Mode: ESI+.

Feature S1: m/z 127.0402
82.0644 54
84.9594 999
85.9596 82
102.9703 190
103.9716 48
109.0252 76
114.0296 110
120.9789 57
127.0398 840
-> Likely inorganic or metal-containing ion. Estimated probability 0.80. It comes off at 0.7 min.

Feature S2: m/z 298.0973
84.9613 78
97.0284 48 C5H5O2+
136.0617 999 C5H6N5+
137.0637 93
157.8862 61
158.9259 50
163.1658 83
178.0240 43 C7H4N3O3+
201.0051 40
203.0579 71
211.0287 45 C7H7N4O2S+ loss of C4H9NO
218.9327 53
220.9651 45
222.9463 93
232.9320 53
244.8882 66
250.9188 48
257.2506 129
269.0665 101
279.1856 81
296.1930 66
298.0940 250 precursor
-> Likely formula C11H15N5O3S ([M+H]+, ion C11H16N5O3S+). Estimated probability 0.82. It comes off at 1.0 min.
Chance of each structure for C11H15N5O3S [M+H]+: 5'-methylthioadenosine, CSCC1OC(n2cnc3c(N)ncnc32)C(O)C1O (0.13) | other (0.87)

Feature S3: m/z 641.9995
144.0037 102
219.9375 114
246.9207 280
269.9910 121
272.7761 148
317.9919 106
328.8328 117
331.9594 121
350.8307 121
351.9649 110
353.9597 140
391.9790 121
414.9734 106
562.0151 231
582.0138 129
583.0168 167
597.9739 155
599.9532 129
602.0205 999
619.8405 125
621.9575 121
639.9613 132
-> Likely inorganic or metal-containing ion. Estimated probability 0.65. It comes off at 1.3 min.

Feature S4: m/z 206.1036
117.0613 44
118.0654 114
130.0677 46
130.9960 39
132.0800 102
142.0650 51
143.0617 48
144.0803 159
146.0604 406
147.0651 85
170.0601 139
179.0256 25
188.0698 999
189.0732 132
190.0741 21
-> Small ions: 144.0803 C10H10N+, 132.0800 C9H10N+. It comes off at 0.9 min.

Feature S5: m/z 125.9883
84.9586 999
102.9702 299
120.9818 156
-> Likely inorganic or metal-containing ion. Estimated probability 0.80. It comes off at 1.8 min.

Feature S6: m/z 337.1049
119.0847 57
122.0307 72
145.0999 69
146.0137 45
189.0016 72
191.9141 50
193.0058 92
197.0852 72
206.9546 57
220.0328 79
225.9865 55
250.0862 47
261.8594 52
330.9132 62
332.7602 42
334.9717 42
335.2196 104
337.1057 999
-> Composition C18H18NaO5+; not identified further. Another ion of the same compound would help confirm this. It comes off at 0.6 min.

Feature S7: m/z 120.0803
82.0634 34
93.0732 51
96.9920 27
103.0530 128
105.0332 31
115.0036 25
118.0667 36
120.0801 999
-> Composition C8H10N+; not identified further. A better scan would help confirm this. It comes off at 0.5 min.

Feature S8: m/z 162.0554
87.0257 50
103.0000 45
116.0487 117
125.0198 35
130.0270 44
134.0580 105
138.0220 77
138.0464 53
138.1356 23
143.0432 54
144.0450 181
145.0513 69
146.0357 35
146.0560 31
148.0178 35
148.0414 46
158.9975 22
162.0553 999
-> Composition C9H8NO2+; not identified further. Possibly formed in the source. It comes off at 1.5 min.

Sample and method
Organism or sample type: Homo sapiens
Acquired on: impact
This injection: extract: ethanol-water (9:1); material: feces; time: day 2; clinical group: healthy; method: C18 reverse phase, ESI positive, Maxis Impact HD
Project: Malawi Legume Study
Repository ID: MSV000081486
